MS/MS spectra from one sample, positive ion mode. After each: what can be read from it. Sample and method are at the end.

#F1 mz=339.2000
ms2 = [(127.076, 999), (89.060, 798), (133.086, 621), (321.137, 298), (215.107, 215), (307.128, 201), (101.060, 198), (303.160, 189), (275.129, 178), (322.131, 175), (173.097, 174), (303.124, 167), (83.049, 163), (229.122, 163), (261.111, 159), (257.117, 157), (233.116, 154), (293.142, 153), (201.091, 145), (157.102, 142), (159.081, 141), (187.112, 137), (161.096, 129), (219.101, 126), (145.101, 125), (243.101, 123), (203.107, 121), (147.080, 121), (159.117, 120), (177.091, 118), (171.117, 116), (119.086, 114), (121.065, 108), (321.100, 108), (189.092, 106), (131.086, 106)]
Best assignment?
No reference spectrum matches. No formula scored well. By mass alone: 159.117 C12H15+, 145.101 C11H13+, 133.086 C6H13O3+, 131.086 C10H11+, 127.076 C7H11O2+, 121.065 C8H9O+, 119.086 C9H11+, 101.060 C5H9O2+, 89.060 C4H9O2+, 83.049 C5H7O+. Commonly read as 133.086 (polyethylene glycol unit), 89.060 (polyethylene glycol unit), though other structures fit. Retention 265 s.

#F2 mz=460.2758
ms2 = [(117.055, 999, "C5H9O3+"), (89.060, 376, "C4H9O2+ (*CCOCCO)"), (133.086, 286, "C6H13O3+ (*CCOCCOCCO)"), (161.081, 118, "C7H13O4+"), (177.112, 87, "C8H17O4+ (*CCOCCOCCOCCO)"), (443.242, 53), (87.044, 48, "C4H7O2+"), (407.127, 27), (447.349, 26), (425.142, 26), (365.123, 23), (379.139, 22)]
What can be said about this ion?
Likely COC(=O)COCCOCCOCCOCCOCCOCCOCCOCCO (C19H38O11, [M+NH4]+). Likely class: Carboxylic acids and derivatives. (p = 0.73). Retention 275 s.
Chance of each structure for C19H38O11 [M+NH4]+: 0.73 COC(=O)COCCOCCOCCOCCOCCOCCOCCOCCO; 0.05 O=C(O)CCOCCOCCOCCOCCOCCOCCOCCOCCO; 0.22 none of these

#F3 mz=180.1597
ms2 = [(117.091, 999, "C6H13O2+"), (163.133, 255, "C8H19O3+"), (89.060, 172, "C4H9O2+")]
Identity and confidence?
[M+NH4]+ of C8H18O3; best candidate, uncertain: Diethylene glycol diethyl ether, CCOCCOCCOCC. (p = 0.54). Retention 275 s.
Chance of each structure for C8H18O3 [M+NH4]+: 0.54 Diethylene glycol diethyl ether, CCOCCOCCOCC; 0.11 2,2-diethoxy-1-methoxypropane, CCOC(C)(COC)OCC; 0.03 1,1,2-triethoxyethane, CCOCC(OCC)OCC; 0.03 1,1-diethoxy-2-methoxypropane, CCOC(OCC)C(C)OC; 0.29 none of these

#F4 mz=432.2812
ms2 = [(87.044, 999, "C4H7O2+"), (131.071, 150, "C6H11O3+"), (89.060, 136, "C4H9O2+ (*CCOCCO)"), (113.060, 130, "C6H9O2+"), (133.086, 122, "C6H13O3+ (*CCOCCOCCO)"), (175.097, 118, "C8H15O4+"), (397.151, 92), (379.139, 89), (351.203, 66, "C16H31O8+"), (351.146, 60), (333.134, 54), (95.049, 52, "C6H7O+"), (319.119, 47), (361.129, 45), (157.086, 41, "C8H13O3+"), (337.129, 37), (273.113, 32), (291.124, 32), (351.108, 32), (365.124, 31), (301.108, 30), (369.157, 30), (305.139, 29), (231.102, 29), (177.113, 28), (277.108, 27), (383.135, 27), (219.123, 27), (315.124, 26), (245.118, 25), (415.162, 25), (259.097, 25), (347.113, 25), (305.102, 24), (287.129, 24), (203.107, 23)]
Annotation?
Likely Nonaethylene glycol, OCCOCCOCCOCCOCCOCCOCCOCCOCCO (C18H38O10, [M+NH4]+). Likely class: Organooxygen compounds. (p = 0.75). Retention 273 s.
Chance of each structure for C18H38O10 [M+NH4]+: 0.75 Nonaethylene glycol, OCCOCCOCCOCCOCCOCCOCCOCCOCCO; 0.25 none of these

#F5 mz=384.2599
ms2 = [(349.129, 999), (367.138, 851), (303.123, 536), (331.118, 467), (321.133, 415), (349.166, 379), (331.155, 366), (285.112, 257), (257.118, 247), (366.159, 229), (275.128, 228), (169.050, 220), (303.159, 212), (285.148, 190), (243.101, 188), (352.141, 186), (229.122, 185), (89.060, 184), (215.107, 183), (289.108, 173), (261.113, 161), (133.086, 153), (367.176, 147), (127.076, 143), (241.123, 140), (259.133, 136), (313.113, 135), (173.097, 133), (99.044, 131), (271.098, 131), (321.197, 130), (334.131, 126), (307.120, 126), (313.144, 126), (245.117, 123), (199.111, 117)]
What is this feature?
Ion formula C17H38NO8+; adduct and structure open. This scan alone may not settle the call. Some main peaks are unassigned, so the spectrum may be mixed. Retention 265 s.

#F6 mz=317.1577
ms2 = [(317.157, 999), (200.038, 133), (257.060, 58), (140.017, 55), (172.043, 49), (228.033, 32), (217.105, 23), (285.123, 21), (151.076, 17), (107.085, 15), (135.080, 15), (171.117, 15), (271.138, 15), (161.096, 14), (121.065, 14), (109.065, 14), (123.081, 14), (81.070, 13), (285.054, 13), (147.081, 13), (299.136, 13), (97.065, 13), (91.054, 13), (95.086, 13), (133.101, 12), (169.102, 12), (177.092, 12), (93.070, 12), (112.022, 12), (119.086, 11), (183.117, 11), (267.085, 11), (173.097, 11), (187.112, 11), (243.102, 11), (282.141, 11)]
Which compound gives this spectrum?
Ion formula probably C13H26NaO7+. This ion alone may not settle the call. Retention 262 s.

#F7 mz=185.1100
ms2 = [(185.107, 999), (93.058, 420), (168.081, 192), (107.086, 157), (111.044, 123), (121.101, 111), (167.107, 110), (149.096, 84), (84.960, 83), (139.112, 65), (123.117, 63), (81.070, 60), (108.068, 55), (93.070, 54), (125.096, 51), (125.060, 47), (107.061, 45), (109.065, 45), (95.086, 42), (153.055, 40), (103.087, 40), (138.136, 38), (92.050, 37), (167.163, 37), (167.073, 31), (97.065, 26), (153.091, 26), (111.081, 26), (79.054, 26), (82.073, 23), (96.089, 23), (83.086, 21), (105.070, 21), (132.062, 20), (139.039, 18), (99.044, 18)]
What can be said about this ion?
Possibly a dimer of the ion at 93.058. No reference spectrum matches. No formula scored well. By mass alone: 123.117 C9H15+, 121.101 C9H13+, 107.086 C8H11+, 95.086 C7H11+, 93.070 C7H9+, 83.086 C6H11+, 81.070 C6H9+, 79.054 C6H7+. Retention 272 s.

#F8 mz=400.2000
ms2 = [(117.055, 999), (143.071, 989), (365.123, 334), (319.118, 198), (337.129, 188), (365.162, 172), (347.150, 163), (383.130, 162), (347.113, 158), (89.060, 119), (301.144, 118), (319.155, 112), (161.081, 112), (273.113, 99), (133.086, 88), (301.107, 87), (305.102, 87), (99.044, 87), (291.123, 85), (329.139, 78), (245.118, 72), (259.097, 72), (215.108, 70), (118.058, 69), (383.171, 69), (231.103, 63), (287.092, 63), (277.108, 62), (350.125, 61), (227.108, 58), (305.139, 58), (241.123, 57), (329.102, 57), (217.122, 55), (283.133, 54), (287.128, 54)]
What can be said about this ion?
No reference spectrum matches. No formula scored well. Precursor loses H2O + NH3 to 365.162. By mass alone: 161.081 C7H13O4+, 143.071 C7H11O3+, 133.086 C6H13O3+, 117.055 C5H9O3+, 99.044 C5H7O2+, 89.060 C4H9O2+. Retention 260 s.

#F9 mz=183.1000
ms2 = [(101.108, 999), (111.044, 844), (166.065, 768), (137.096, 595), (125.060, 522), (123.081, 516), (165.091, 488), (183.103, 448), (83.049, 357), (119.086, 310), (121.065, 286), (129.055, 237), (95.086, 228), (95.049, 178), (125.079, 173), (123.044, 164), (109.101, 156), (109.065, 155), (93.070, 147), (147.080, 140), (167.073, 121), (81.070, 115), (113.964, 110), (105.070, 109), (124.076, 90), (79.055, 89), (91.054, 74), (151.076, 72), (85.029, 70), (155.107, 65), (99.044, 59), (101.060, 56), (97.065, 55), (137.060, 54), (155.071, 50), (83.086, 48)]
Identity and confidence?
Ion formula probably C6H11N6O+. This spectrum alone may not be enough to confirm it. Retention 269 s.

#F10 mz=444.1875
ms2 = [(409.152, 999), (391.139, 891, "C20H23O8+"), (363.145, 681, "C19H23O7+"), (117.055, 674, "C5H9O3+"), (345.134, 584, "C19H21O6+"), (103.039, 502, "C4H7O3+"), (373.129, 452, "C20H21O7+"), (349.130, 392, "C18H21O7+"), (317.139, 390, "C18H21O5+"), (331.118, 389, "C18H19O6+"), (285.113, 376, "C17H17O4+"), (427.165, 375), (381.160, 338), (327.124, 326, "C19H19O5+"), (313.108, 323, "C18H17O5+"), (299.129, 311, "C18H19O4+"), (303.123, 311, "C17H19O5+"), (377.123, 308, "C19H21O8+"), (289.108, 275), (363.107, 274, "C18H19O8+"), (395.137, 265), (89.060, 259, "C4H9O2+"), (381.112, 255), (257.117, 234), (271.132, 232), (335.113, 230, "C17H19O7+"), (125.060, 223, "C7H9O2+"), (271.100, 216), (243.102, 215, "C15H15O3+"), (215.107, 213, "C14H15O2+"), (317.103, 203, "C17H17O6+"), (227.108, 198), (133.086, 197, "C6H13O3+"), (373.167, 196), (229.087, 195, "C14H13O3+"), (273.113, 190)]
Annotation?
Likely formula C20H26O10 ([M+NH4]+, ion C20H30NO10+). (p = 0.95). Retention 263 s.

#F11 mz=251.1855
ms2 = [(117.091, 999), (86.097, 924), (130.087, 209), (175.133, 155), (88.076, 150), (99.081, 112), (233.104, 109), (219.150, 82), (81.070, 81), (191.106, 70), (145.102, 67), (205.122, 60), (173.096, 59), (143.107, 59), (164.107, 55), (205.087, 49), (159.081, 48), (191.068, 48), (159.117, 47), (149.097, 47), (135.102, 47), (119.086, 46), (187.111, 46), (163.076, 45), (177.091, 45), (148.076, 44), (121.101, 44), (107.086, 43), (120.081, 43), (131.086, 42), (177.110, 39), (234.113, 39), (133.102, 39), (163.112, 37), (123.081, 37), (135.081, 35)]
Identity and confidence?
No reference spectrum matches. No formula scored well. By mass alone: 164.107 C10H14NO+, 117.091 C6H13O2+, 88.076 C4H10NO+, 86.097 C5H12N+. Commonly read as 86.097 (leucine or isoleucine immonium), though other structures fit. Retention 272 s.

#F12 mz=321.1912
ms2 = [(127.076, 999, "C7H11O2+"), (89.060, 400, "C4H9O2+"), (133.086, 204, "C6H13O3+"), (83.049, 149, "C5H7O+"), (101.060, 96, "C5H9O2+"), (303.130, 41), (289.118, 35), (275.130, 26), (289.155, 26), (303.166, 25), (215.107, 24), (257.117, 24), (229.120, 22), (187.112, 21)]
What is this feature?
Ion formula probably C15H29O7+. (p = 0.68). Retention 264 s.
Chance of each structure for C15H28O7 [M+H]+: 0.07 CC=C(C)C(=O)OCCOCCOCCOCCOCCO; 0.04 CC(C)=CC(=O)OCCOCCOCCOCCOCCO; 0.03 1,4,7,10,13,16-hexaoxacyclohenicosan-17-one, O=C1CCCCOCCOCCOCCOCCOCCO1; 0.86 none of these

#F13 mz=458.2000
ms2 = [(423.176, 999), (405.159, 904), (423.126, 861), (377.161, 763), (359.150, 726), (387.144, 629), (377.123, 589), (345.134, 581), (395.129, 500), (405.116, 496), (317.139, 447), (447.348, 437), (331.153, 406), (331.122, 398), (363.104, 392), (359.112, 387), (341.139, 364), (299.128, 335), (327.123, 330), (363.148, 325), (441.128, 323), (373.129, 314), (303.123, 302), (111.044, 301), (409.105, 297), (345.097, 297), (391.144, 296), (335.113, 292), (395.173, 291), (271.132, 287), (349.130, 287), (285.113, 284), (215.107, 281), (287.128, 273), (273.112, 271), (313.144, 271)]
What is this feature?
Likely formula C21H28O10 ([M+NH4]+, ion C21H32NO10+). Retention 273 s.

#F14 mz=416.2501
ms2 = [(117.055, 999, "C5H9O3+"), (89.060, 321, "C4H9O2+"), (133.086, 245, "C6H13O3+"), (161.081, 111, "C7H13O4+"), (399.222, 80, "C17H35O10+"), (177.113, 75, "C8H17O4+"), (87.044, 33)]
What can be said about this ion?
Tentatively COC(=O)COCCOCCOCCOCCOCCOCCOCCO or a related isomer (C17H34O10, [M+NH4]+). Likely class: Carboxylic acids and derivatives. (p = 0.52). Retention 261 s.
Chance of each structure for C17H34O10 [M+NH4]+: 0.38 COC(=O)COCCOCCOCCOCCOCCOCCOCCO; 0.62 none of these

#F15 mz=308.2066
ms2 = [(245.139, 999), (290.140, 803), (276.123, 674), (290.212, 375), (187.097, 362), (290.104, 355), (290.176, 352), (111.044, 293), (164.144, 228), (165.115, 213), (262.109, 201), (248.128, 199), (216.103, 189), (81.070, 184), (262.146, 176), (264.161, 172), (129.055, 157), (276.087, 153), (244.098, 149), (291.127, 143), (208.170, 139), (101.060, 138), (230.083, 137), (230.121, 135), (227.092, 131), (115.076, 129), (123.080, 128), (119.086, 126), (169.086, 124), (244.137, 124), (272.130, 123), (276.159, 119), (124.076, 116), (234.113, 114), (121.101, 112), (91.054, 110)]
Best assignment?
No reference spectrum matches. No formula scored well. By mass alone: 164.144 C11H18N+, 119.086 C9H11+, 115.076 C6H11O2+, 101.060 C5H9O2+, 91.054 C7H7+, 81.070 C6H9+. Retention 270 s.

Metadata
Source given for the study: environmental samples
Mass spectrometer: Q Exactive
This injection: material: reef seawater dissolved organic matter (PPL extract); extract: solid-phase extraction (PPL); setting: coral reef, Moorea
Dataset: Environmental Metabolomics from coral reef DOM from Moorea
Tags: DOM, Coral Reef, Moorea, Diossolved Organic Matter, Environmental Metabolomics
